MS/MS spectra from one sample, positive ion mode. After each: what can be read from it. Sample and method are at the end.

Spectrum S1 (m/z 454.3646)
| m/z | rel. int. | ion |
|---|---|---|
| 84.0809 | 22 | C5H10N+ |
| 100.0757 | 100 | C5H10NO+ |
| 101.0595 | 16 | C5H9O2+ |
| 130.0861 | 29 | C6H12NO2+ |
| 147.1126 | 15 | C6H15N2O2+ |
| 228.1716 | 14 |  |
| 229.1551 | 53 | C11H21N2O3+ |
| 246.1804 | 18 | C11H24N3O3+ |
| 391.3306 | 15 | C24H43N2O2+ loss of CH5NO2 |
| 454.3633 | 36 | C25H48N3O4+ precursor |
Call: Ion formula probably C25H48N3O4+. Confidence 0.73. Elutes at 5.9 min.

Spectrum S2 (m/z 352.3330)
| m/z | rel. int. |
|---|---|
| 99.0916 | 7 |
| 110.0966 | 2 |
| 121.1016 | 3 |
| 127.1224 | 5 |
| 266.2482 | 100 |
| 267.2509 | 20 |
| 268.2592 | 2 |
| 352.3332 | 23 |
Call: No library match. Candidate ion formulas, none certain: C21H42N3O+ (60% of fragment height). Top candidate: [M+H]+ of C21H41N3O. If C21H42N3O+: fragment formulas: 266.2482 C17H32NO+, 127.1224 C7H15N2+, 99.0916 C5H11N2+. Elutes at 6.1 min.

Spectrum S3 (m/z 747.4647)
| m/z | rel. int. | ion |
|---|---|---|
| 149.0260 | 5 | C5H9O3S+ |
| 166.0529 | 93 | C5H12NO3S+ |
| 167.0560 | 6 |  |
| 168.0504 | 4 |  |
| 264.2322 | 7 | C17H30NO+ |
| 310.2379 | 100 | C18H32NO3+ |
| 311.2414 | 18 |  |
| 356.2251 | 7 |  |
| 374.2368 | 54 | C22H34N2OS+• |
| 375.2392 | 11 |  |
Call: Ion C38H71N2O8S2+, likely [2M+H]+ of C19H35NO4S; structure open. Another ion of the same compound would help confirm this. Confidence 0.81. Elutes at 6.5 min.

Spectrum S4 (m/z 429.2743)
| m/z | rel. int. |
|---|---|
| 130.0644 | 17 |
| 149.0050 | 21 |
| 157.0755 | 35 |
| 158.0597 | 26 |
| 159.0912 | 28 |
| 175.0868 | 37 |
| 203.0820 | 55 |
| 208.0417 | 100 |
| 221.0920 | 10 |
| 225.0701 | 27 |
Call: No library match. Formula: undetermined. Low-mass fragments fit 159.0912 C10H11N2+, 157.0755 C10H9N2+, 130.0644 C9H8N+. Commonly read as 159.0912 (tryptophan immonium), 130.0644 (indole methylene), though other structures fit. Elutes at 7.4 min.

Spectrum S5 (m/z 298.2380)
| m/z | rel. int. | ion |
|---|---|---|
| 79.0541 | 26 | C6H7+ |
| 81.0697 | 30 | C6H9+ |
| 83.0851 | 26 | C6H11+ |
| 90.0548 | 100 | C3H8NO2+ |
| 93.0698 | 41 | C7H9+ |
| 95.0851 | 36 | C7H11+ |
| 107.0851 | 29 | C8H11+ loss of C9H21NO3 |
| 109.1008 | 42 | C8H13+ loss of C9H19NO3 |
| 121.1008 | 71 | C9H13+ loss of C8H19NO3 |
| 135.1167 | 53 | C10H15+ loss of C7H17NO3 |
Call: Ion formula probably C17H32NO3+. Confidence 0.72. Elutes at 7.1 min.

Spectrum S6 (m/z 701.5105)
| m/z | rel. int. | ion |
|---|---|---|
| 86.0599 | 47 | C4H8NO+ |
| 104.0705 | 33 | C4H10NO2+ |
| 136.0736 | 9 |  |
| 137.0559 | 5 | C3H9N2O4+ |
| 165.0546 | 8 | C9H9O3+ |
| 182.0816 | 19 | C9H12NO3+ |
| 311.1132 | 6 | C15H19O7+ |
| 312.2538 | 100 | C18H34NO3+ |
| 313.2575 | 17 |  |
| 390.2632 | 7 | C23H36NO4+ |
Call: Ion formula probably C41H69N2O7+. Confidence 0.59. Elutes at 7.1 min.
Ranked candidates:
- 15% CC(C)(CC(=O)O)CC(=O)OC1CCC2(C)C(CCC3(C)C2CC=C2C4CC(C)(C)CCC4(C(=O)NCCCC(=O)O)CCC23C)C1(C)C as [M+NH4]+
- 4% CC1CC(C(O)C(C)(C)O)OC2C1C1(C)CCC34CC35CCC(OC3CN(C(=O)CC6CCNCC6)CCO3)C(C)(C)C5CCC4C1(C)C2O as [M+H]+
- 3% CCOC(C1CC(C)C2C(O1)C(O)C1(C)C3CCC4C(C)(C)C(OC5CN(C(=O)CC6CNC6)CCO5)CCC45CC35CCC21C)C(C)(C)O as [M+H]+
- 78% not listed

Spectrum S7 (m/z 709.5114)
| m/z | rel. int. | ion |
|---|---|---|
| 129.0659 | 47 | C5H9N2O2+ |
| 130.0495 | 100 | C5H8NO3+ |
| 147.0761 | 71 | C5H11N2O3+ |
| 209.1905 | 14 |  |
| 226.2158 | 7 | C14H28NO+ |
| 337.2501 | 10 |  |
| 338.2347 | 9 |  |
| 355.2597 | 56 | C19H35N2O4+ |
| 356.2630 | 13 |  |
| 377.2419 | 9 | C21H33N2O4+ |
Call: Ion formula probably C38H69N4O8+. Confidence 0.59. Elutes at 6.4 min.

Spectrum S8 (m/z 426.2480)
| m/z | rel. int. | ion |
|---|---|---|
| 114.0572 | 7 |  |
| 138.0549 | 28 |  |
| 140.0333 | 26 |  |
| 144.0644 | 7 |  |
| 154.0500 | 25 | C7H8NO3+ |
| 155.0337 | 7 | C7H7O4+ |
| 182.0447 | 37 | C8H8NO4+ |
| 200.0553 | 100 | C8H10NO5+ |
| 201.0548 | 7 | C12H9O3+ |
| 218.0658 | 32 | C8H12NO6+ |
Call: Ion formula probably C22H36NO7+. The call may need more than this one scan. Confidence 0.65. Elutes at 6.6 min.

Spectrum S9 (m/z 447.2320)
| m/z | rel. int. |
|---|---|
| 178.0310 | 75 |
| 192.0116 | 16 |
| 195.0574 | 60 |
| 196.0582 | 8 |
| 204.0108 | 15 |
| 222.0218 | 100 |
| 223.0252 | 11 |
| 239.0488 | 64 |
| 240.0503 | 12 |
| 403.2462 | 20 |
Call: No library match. Formula: undetermined. Elutes at 7.3 min.

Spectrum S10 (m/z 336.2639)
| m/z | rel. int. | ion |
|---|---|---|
| 99.0551 | 16 | C4H7N2O+ |
| 111.0548 | 100 | C5H7N2O+ |
| 112.0585 | 9 |  |
| 123.0809 | 6 | C8H11O+ |
| 126.0217 | 8 |  |
| 226.2117 | 5 |  |
| 318.2540 | 16 | C19H32N3O+ loss of H2O |
Call: Ion formula probably C19H34N3O2+. Confidence 0.72. Elutes at 6.6 min.

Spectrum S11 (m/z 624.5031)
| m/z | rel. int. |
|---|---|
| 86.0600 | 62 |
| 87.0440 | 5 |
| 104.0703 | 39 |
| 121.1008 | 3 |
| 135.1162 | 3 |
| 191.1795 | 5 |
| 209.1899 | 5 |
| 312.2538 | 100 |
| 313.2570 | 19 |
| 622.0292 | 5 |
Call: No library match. Formula: undetermined. Low-mass fragments fit 104.0703 C4H10NO2+, 86.0600 C4H8NO+. Elutes at 7.1 min.

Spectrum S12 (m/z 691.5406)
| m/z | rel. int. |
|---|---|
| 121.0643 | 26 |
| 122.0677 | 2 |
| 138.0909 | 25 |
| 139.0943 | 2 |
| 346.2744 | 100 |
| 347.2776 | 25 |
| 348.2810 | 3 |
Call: Possibly a dimer of the ion at 346.2744. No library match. Candidate ion formulas, none certain: C37H76N2O7P+ (95% of fragment height). Low-mass fragments fit 138.0909 C8H12NO+, 121.0643 C8H9O+. Elutes at 7.6 min.

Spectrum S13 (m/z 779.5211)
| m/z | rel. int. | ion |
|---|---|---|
| 136.0754 | 38 | C8H10NO+ |
| 137.0786 | 3 |  |
| 165.0544 | 21 | C9H9O3+ |
| 166.0574 | 2 |  |
| 182.0812 | 100 | C9H12NO3+ |
| 183.0845 | 11 |  |
| 344.2587 | 5 | C22H34NO2+ |
| 390.2644 | 25 | C23H36NO4+ |
| 391.2675 | 7 |  |
Call: Ion C46H71N2O8+, likely [2M+H]+ of C23H35NO4; structure open. Another ion of the same compound would help confirm this. Confidence 0.76. Elutes at 7.1 min.

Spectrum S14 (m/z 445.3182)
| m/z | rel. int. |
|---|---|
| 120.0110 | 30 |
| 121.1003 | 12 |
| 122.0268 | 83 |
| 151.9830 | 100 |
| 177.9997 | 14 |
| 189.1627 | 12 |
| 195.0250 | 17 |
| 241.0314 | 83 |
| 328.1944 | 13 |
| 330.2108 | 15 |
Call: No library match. Formula: undetermined. Low-mass fragments fit 121.1003 C9H13+. Elutes at 5.9 min.

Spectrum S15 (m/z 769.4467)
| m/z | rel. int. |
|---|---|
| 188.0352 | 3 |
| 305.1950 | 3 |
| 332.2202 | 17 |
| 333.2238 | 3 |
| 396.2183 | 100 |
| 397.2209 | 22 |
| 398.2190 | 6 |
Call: Ion C38H70N2NaO8S2+, likely [2M+Na]+ of C19H35NO4S; structure open. Class: Carboxylic acids and derivatives. Another ion of the same compound would help confirm this. Confidence 0.85. Elutes at 6.5 min.

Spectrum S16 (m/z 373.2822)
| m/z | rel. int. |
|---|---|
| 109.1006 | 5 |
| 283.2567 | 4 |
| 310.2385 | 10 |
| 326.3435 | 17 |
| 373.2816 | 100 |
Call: Ion formula probably C21H38N2NaO2+. Another ion of the same compound would help confirm this. Elutes at 7.3 min.

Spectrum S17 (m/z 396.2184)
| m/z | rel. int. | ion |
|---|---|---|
| 124.0369 | 16 | C4H7NNaO2+ |
| 139.0235 | 10 |  |
| 152.0316 | 18 | C5H7NNaO3+ |
| 188.0356 | 53 | C5H11NNaO3S+ |
| 262.1412 | 10 | C13H21NNaO3+ loss of C6H14OS |
| 276.1586 | 14 |  |
| 305.1960 | 27 |  |
| 332.2205 | 100 |  |
| 333.2235 | 21 |  |
| 396.2183 | 100 | C19H35NNaO4S+ precursor |
Call: Ion C19H35NNaO4S+, likely [M+Na]+ of C19H35NO4S; structure open. Class: Carboxylic acids and derivatives. Another ion of the same compound would help confirm this. Confidence 0.90. Elutes at 6.5 min.

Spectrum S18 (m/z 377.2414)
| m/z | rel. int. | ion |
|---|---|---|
| 123.0522 | 6 |  |
| 124.0365 | 4 | C4H7NNaO2+ |
| 151.0479 | 26 | C5H8N2NaO2+ |
| 152.0320 | 21 | C5H7NNaO3+ |
| 169.0576 | 30 | C5H10N2NaO3+ |
| 310.2432 | 3 |  |
| 311.2373 | 4 |  |
| 332.2186 | 5 | C18H31NNaO3+ loss of CH3NO |
| 360.2155 | 7 |  |
| 377.2410 | 100 | C19H34N2NaO4+ precursor |
Call: Tentatively the lipid FA 14:1 amide of glutamine (C19H34N2O4, [M+Na]+). Confidence 0.57. Elutes at 6.4 min.

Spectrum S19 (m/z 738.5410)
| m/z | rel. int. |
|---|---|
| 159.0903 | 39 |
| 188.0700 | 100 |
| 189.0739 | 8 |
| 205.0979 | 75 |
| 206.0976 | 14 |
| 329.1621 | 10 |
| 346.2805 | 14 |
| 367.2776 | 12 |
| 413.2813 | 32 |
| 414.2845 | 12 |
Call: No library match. Formula: undetermined. Elutes at 7.6 min.

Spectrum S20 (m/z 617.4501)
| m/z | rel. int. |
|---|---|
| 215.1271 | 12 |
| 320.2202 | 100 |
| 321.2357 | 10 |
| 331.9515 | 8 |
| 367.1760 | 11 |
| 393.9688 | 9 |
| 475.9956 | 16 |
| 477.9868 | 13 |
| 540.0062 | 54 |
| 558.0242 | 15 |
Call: The ion is C34H62N2NaO6+. Another ion of the same compound would help confirm this. Elutes at 7.2 min.

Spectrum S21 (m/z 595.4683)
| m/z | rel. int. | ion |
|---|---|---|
| 90.0547 | 93 | C3H8NO2+ |
| 95.0853 | 5 | C7H11+ |
| 109.1008 | 9 | C8H13+ |
| 121.1006 | 12 | C9H13+ |
| 135.1165 | 11 | C10H15+ |
| 191.1792 | 21 | C14H23+ |
| 209.1900 | 22 | C14H25O+ |
| 252.2325 | 5 | C16H30NO+ |
| 298.2383 | 100 | C17H32NO3+ |
| 299.2417 | 19 |  |
Call: Ion formula probably C34H63N2O6+. Class: Carboxylic acids and derivatives. Confidence 0.89. Elutes at 7.1 min.

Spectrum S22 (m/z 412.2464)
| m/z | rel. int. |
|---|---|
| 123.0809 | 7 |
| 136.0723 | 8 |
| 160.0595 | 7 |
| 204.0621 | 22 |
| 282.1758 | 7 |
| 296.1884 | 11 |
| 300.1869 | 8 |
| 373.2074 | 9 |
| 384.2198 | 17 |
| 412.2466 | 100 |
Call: The ion is C23H35NNaO4+. Another ion of the same compound would help confirm this. Elutes at 7.1 min.

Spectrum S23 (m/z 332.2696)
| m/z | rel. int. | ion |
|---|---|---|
| 80.0476 | 5 |  |
| 95.0606 | 30 | C5H7N2+ |
| 107.0594 | 76 | C6H7N2+ |
| 109.0735 | 7 |  |
| 109.1020 | 5 |  |
| 124.0863 | 100 | C6H10N3+ |
| 149.0609 | 5 |  |
| 266.2491 | 50 |  |
| 314.2563 | 6 |  |
| 332.2703 | 33 | C20H34N3O+ precursor |
Call: Ion C20H34N3O+, likely [M+H]+ of C20H33N3O; structure open. Confidence 0.88. Elutes at 6.0 min.

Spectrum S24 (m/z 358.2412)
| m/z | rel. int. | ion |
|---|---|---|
| 95.0852 | 7 | C7H11+ |
| 102.0546 | 13 | C4H8NO2+ |
| 104.0525 | 82 | C4H10NS+ |
| 121.1008 | 12 | C9H13+ |
| 133.0313 | 100 | C5H9O2S+ |
| 135.1162 | 8 | C10H15+ |
| 150.0580 | 94 | C5H12NO2S+ |
| 264.2323 | 12 | C17H30NO+ loss of C2H6O2S |
| 310.2380 | 33 | C18H32NO3+ loss of CH4S |
| 311.2413 | 7 |  |
Call: Ion formula probably C19H36NO3S+. Class: Carboxylic acids and derivatives. Confidence 0.89. Elutes at 7.5 min.

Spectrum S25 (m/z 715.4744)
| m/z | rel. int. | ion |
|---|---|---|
| 104.0523 | 17 | C4H10NS+ |
| 133.0313 | 12 | C5H9O2S+ |
| 150.0580 | 100 | C5H12NO2S+ |
| 151.0608 | 6 |  |
| 152.0541 | 4 |  |
| 310.2379 | 20 | C18H32NO3+ |
| 311.2413 | 4 |  |
| 312.2361 | 4 |  |
| 358.2411 | 27 | C19H36NO3S+ |
| 359.2444 | 6 |  |
Call: Tentatively the lipid FA 14:1 amide of methionine (C19H35NO3S, [2M+H]+). Another ion of the same compound would help confirm this. Confidence 0.59. Elutes at 7.5 min.

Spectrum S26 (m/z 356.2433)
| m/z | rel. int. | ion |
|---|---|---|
| 84.0440 | 46 | C4H6NO+ |
| 93.0697 | 5 | C7H9+ |
| 102.0545 | 29 | C4H8NO2+ |
| 107.0845 | 5 | C8H11+ |
| 109.1008 | 7 | C8H13+ |
| 121.1004 | 10 | C9H13+ |
| 130.0495 | 100 | C5H8NO3+ |
| 131.0526 | 6 |  |
| 135.1167 | 7 | C10H15+ |
| 148.0600 | 73 | C5H10NO4+ |
Call: Tentatively the lipid FA 14:1 amide of glutamic acid (C19H33NO5, [M+H]+). Confidence 0.68. Elutes at 6.7 min.

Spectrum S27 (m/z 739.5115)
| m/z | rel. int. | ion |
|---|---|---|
| 98.0600 | 4 | C5H8NO+ |
| 116.0701 | 10 | C5H10NO2+ |
| 144.0655 | 100 | C6H10NO3+ |
| 145.0680 | 6 |  |
| 162.0761 | 88 | C6H12NO4+ |
| 163.0777 | 6 |  |
| 324.2545 | 6 |  |
| 352.2465 | 3 |  |
| 370.2592 | 37 | C20H36NO5+ |
| 371.2624 | 8 |  |
Call: Ion formula probably C40H71N2O10+. Another ion of the same compound would help confirm this. Confidence 0.68. Elutes at 6.8 min.

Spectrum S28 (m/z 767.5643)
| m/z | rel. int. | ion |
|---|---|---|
| 113.0710 | 8 | C5H9N2O+ |
| 115.0864 | 3 |  |
| 159.0762 | 78 | C6H11N2O3+ |
| 160.0794 | 5 |  |
| 191.1801 | 5 |  |
| 209.1904 | 8 | C14H25O+ |
| 349.2495 | 3 |  |
| 367.2596 | 100 |  |
| 368.2629 | 20 |  |
| 384.2862 | 8 |  |
Call: Tentatively the lipid FA 14:1 amide of citrulline (C20H37N3O4, [2M+H]+). Another ion of the same compound would help confirm this. Confidence 0.59. Elutes at 6.4 min.

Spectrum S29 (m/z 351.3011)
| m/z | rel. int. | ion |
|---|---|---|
| 98.0592 | 13 | C5H8NO+ |
| 125.1064 | 5 | C7H13N2+ |
| 126.0909 | 100 | C7H12NO+ |
| 127.0945 | 9 |  |
| 143.1171 | 15 | C7H15N2O+ |
| 266.2493 | 2 |  |
| 293.1376 | 2 |  |
Call: Ion formula probably C21H39N2O2+. Confidence 0.72. Elutes at 7.3 min.

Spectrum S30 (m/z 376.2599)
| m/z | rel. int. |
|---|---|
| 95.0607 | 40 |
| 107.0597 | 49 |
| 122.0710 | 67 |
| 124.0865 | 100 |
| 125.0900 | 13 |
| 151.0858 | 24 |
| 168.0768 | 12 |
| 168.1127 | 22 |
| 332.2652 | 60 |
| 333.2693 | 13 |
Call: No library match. Formula: undetermined. Low-mass fragments fit 168.1127 C8H14N3O+, 124.0865 C6H10N3+, 122.0710 C6H8N3+, 107.0597 C6H7N2+, 95.0607 C5H7N2+. Elutes at 5.8 min.

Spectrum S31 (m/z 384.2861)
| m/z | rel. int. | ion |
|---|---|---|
| 109.1006 | 9 | C8H13+ |
| 113.0705 | 46 | C5H9N2O+ |
| 114.0547 | 8 | C5H8NO2+ |
| 115.0860 | 8 | C5H11N2O+ |
| 121.1007 | 14 | C9H13+ |
| 135.1164 | 13 | C10H15+ |
| 159.0762 | 100 | C6H11N2O3+ |
| 160.0792 | 7 |  |
| 191.1794 | 11 | C14H23+ loss of C6H15N3O4 |
| 209.1901 | 9 | C14H25O+ loss of C6H13N3O3 |
Call: Tentatively the lipid FA 14:1 amide of citrulline (C20H37N3O4, [M+H]+). Confidence 0.70. Elutes at 6.4 min.

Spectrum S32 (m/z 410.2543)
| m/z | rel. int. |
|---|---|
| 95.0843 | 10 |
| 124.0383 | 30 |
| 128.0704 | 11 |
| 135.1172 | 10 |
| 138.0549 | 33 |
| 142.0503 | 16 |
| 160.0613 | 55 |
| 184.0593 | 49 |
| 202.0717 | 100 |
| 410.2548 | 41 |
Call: Ion formula probably C22H36NO6+. Elutes at 7.1 min.

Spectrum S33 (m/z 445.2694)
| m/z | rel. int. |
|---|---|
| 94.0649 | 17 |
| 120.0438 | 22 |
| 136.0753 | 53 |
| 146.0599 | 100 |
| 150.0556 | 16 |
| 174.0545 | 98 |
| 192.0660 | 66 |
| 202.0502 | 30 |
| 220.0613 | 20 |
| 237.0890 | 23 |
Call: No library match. Formula: undetermined. Low-mass fragments fit 136.0753 C8H10NO+, 94.0649 C6H8N+. Commonly read as 136.0753 (tyrosine immonium), though other structures fit. Elutes at 7.4 min.

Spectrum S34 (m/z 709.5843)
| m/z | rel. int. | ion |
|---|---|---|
| 84.0805 | 13 | C5H10N+ |
| 130.0860 | 4 | C6H12NO2+ |
| 147.1124 | 6 | C6H15N2O2+ |
| 292.2635 | 19 | C19H34NO+ |
| 293.2654 | 4 |  |
| 355.2960 | 100 | C20H39N2O3+ |
| 356.2992 | 24 |  |
| 357.3004 | 3 |  |
Call: Ion C40H77N4O6+, likely [2M+H]+ of C20H38N2O3; structure open. Another ion of the same compound would help confirm this. Confidence 0.73. Elutes at 5.9 min.

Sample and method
MS platform: maXis
Preparation in this study: Fatty acids chemically coupled to amines; crude mixtures analysed by LC-MS/MS on a Bruker maXis Q-ToF in positive mode, Kinetex polar C18 column, water/acetonitrile with 0.1% formic acid gradient.
Material: synthetic N-acyl amide mixture from C14:1 fatty acid
Method: LC-MS/MS positive mode, maXis Q-ToF
Run type: standard
Data set: Synthetic mixtures of acyl amides
